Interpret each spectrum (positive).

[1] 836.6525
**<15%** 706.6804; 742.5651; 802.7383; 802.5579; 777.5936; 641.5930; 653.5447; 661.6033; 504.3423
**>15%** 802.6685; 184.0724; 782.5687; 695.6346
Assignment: Losses from the precursor: C2H8NO4P to 695.6346. Best ion formula, uncertain: C49H91NO7P+. Eluted at 510 s.

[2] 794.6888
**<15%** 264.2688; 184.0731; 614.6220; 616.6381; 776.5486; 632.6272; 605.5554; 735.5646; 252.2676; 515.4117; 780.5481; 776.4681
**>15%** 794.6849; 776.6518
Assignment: Main product ions: 616.6381 C42H82NO+, 614.6220 C42H80NO+, 264.2688 C18H34N+. Probably HexCer 42:1;O2, C48H93NO8, as [M+H-H2O]+. Eluted at 506 s.

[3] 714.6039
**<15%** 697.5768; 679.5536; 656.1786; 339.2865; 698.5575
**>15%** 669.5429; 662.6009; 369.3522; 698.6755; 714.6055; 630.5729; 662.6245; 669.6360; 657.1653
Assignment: Losses from the precursor: NH3 to 697.5768, C2H7N to 669.5429. Assigned ions: 697.5768 C45H77O5+, 669.5429 C43H73O5+, 369.3522 C27H45+. Best ion formula, uncertain: C45H80NO5+. Eluted at 496 s.

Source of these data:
Organism: Mus musculus
Treatment: maternal control diet, no BPA
Time: 10 months
Material: plasma
Data set: Metabolomics Workbench ST000670 - GNPS - Exposure to high fat diets and bisphenol
Keywords: Metabolomics Workbench, ST000670, MS analysis
Accession: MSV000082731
